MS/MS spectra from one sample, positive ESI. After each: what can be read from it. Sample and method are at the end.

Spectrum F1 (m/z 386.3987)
strong (>30%): 300.3255 [C19H42NO+ loss of C5H10O] 284.3307 [C19H42N+] 282.3152 [C19H40N+]
medium (5-30%): 369.3925 368.3889 [C24H50NO+ loss of H2O] 301.3284 285.3369 283.3184
weak (<5%): 386.3997 [C24H52NO2+ (precursor)] 384.4492 338.3718 302.3293 296.3276 286.3421 267.2648
Interpretation: Likely formula C24H51NO2 ([M+H]+, ion C24H52NO2+). tR 9.3 min.

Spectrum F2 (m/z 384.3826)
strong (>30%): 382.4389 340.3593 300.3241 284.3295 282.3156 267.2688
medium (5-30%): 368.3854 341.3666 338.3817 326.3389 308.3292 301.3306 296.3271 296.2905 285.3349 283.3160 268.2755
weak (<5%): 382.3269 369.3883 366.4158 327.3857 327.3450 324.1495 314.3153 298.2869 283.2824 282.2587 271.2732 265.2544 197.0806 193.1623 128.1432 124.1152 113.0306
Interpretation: Best ion formula, uncertain: C24H50NO2+. A better scan would help confirm this. tR 9.3 min.

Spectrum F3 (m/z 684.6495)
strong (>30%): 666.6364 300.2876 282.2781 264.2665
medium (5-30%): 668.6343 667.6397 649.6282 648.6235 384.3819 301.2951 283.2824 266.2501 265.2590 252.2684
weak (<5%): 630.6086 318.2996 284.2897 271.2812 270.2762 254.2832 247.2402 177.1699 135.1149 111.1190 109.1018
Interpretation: Best ion formula, uncertain: C42H86NO5+. A better scan would help confirm this. tR 9.2 min.

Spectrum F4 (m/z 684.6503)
strong (>30%): 300.2892 [C18H38NO2+] 282.2789 [C18H36NO+] 264.2693 [C18H34N+]
medium (5-30%): 667.6411 666.6368 648.6298 [C42H82NO3+ loss of 2 H2O] 301.2950 283.2827 265.2527 [C18H33O+] 252.2686 [C17H34N+]
weak (<5%): 684.6542 [C42H86NO5+ (precursor)] 668.6443 649.6270 436.4071 384.3848 [C24H50NO2+] 366.3706 318.3016 [C18H40NO3+] 270.2796 [C17H36NO+] 266.2585 254.2850 253.2685 247.2420
Interpretation: Tentatively the lipid Cer 42:0;O4 (C42H85NO5, [M+H]+). tR 9.2 min.

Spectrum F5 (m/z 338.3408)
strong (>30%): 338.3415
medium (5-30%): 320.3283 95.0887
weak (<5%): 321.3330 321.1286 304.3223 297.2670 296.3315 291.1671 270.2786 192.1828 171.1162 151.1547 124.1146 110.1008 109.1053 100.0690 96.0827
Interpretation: Best ion formula, uncertain: C22H44NO+. tR 9.1 min.

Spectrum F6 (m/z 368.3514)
strong (>30%): 282.3145 [C19H40N+ loss of C4H6O2]
medium (5-30%): 326.3383 312.3621 [C21H46N+ loss of C2O2] 312.3247 308.3332 [C21H42N+ loss of C2H4O2] 283.3166
weak (<5%): 366.3674 327.3388 324.3330 284.3144 282.2687 280.3007 130.1282 101.0616 95.0878
Interpretation: Best ion formula, uncertain: C23H46NO2+. A better scan would help confirm this. tR 9.0 min.

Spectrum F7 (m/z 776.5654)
strong (>30%): 776.5640 [C43H79NNaO9+ (precursor)]
weak (<5%): 758.5544 [C43H77NNaO8+ loss of H2O] 617.4149 496.3239 [C25H47NNaO7+] 346.2701
Interpretation: Tentatively the lipid HexCer 37:3;O3 (C43H79NO9, [M+Na]+). A better scan would help confirm this. tR 9.1 min.

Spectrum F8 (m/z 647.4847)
strong (>30%): 560.3994 559.3969 [C32H56NaO6+ loss of C5H12O] 407.2750
medium (5-30%): 647.4871 [C37H68NaO7+ (precursor)] 629.4802 561.4045 531.4036 [C31H56NaO5+] 519.3981 518.3957 517.3907 507.3651 [C28H52NaO6+] 463.3435 [C28H47O5+] 421.2918 [C23H42NaO5+] 408.2799 391.2431 335.2569 335.2200 [C18H32NaO4+] 313.2773 303.1546 281.1374 279.2294 [C16H32NaO2+] 263.1611 [C14H24NaO3+] 247.1284 223.1310 [C11H20NaO3+] 211.0599 [C10H11O5+] 209.1129 198.0506 139.0360 [C5H8NaO3+]
weak (<5%): 630.4763 464.3479 449.3227 [C25H46NaO5+] 394.2706 351.2522 317.2061 267.1194 153.0527 [C6H10NaO3+]
Interpretation: Best ion formula, uncertain: C37H68NaO7+. tR 9.1 min.

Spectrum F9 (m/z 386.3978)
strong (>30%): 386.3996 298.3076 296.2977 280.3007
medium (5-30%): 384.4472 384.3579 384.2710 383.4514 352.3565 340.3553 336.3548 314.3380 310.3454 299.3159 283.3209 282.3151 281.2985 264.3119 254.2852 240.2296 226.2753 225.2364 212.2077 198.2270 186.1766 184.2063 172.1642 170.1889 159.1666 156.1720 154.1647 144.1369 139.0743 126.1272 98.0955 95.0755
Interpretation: Best ion formula, uncertain: C24H52NO2+. A better scan would help confirm this. tR 9.0 min.

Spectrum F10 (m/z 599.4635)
strong (>30%): 599.4651 [C36H64NaO5+ (precursor)] 319.2241 [C18H32NaO3+]
medium (5-30%): 328.3103 320.2215 109.1018 [C8H13+]
weak (<5%): 597.6358 596.7097 596.6287 596.5948 580.4606 555.4522 451.3452 442.2557 415.3138 391.9857 354.4032 349.3437 [C22H46NaO+] 340.3760 330.2150 322.2437 317.2039 314.3051 308.2720 303.2241 300.2709 299.3036 287.1458 266.2719 259.1719 239.2364 [C16H31O+] 233.1819 198.0825 196.1045 174.1468 151.0781 95.0882
Interpretation: Likely formula C36H64O5 ([M+Na]+, ion C36H64NaO5+). A better scan would help confirm this. tR 8.8 min.

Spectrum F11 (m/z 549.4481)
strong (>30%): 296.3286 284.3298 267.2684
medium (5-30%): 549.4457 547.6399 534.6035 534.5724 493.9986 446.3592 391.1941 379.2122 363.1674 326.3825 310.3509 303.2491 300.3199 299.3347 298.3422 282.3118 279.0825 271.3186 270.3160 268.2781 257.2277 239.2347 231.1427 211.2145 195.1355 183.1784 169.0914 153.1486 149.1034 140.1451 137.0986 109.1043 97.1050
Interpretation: Best ion formula, uncertain: C32H62NaO5+. This ion alone may not settle the call. tR 8.7 min.

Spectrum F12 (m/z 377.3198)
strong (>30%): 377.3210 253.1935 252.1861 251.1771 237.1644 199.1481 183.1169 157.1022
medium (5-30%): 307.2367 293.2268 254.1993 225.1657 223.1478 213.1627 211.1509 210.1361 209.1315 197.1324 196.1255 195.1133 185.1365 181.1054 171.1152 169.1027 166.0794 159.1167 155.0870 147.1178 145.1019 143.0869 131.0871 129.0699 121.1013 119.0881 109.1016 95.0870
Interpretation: Best ion formula, uncertain: C28H41+. A better scan would help confirm this. tR 8.9 min.

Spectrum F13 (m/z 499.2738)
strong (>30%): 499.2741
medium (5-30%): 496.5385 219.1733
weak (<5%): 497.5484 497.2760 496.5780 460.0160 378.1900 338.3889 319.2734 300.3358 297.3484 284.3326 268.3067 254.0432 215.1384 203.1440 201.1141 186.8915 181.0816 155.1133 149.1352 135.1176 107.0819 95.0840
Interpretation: Small ions: 135.1176 C10H15+, 107.0819 C3H11N2O2+. tR 8.9 min.

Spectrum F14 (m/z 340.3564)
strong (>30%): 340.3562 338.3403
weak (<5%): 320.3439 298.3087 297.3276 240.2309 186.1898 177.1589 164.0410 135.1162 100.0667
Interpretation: Best ion formula, uncertain: C22H46NO+. A better scan would help confirm this. tR 9.2 min.

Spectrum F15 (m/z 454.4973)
strong (>30%): 300.3260 [C19H42NO+]
medium (5-30%): 452.5210 301.3305 282.3147 [C19H40N+]
weak (<5%): 338.3766
Interpretation: Best ion formula, uncertain: C30H64NO+. tR 8.8 min.

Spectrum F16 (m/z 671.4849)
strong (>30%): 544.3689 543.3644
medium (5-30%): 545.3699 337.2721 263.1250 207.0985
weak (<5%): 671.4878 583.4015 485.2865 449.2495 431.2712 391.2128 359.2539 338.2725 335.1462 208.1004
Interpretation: No annotation. tR 8.9 min.

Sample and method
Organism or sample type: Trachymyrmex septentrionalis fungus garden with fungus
Instrument: maXis
Study design: Fungus gardens of the ant Trachymyrmex septentrionalis colonized with the fungal strain JKS1884 were deconstructed into many sub-samples and extracted for metabolomics. The design maps chemistry across fungus garden pieces, with ants, blanks and standards as controls.
Run details: material: fungus garden; method: C18 reverse phase, ESI positive, maXis Q-TOF; extract: dichloromethane-methanol 2:1; strain: JKS1884
Data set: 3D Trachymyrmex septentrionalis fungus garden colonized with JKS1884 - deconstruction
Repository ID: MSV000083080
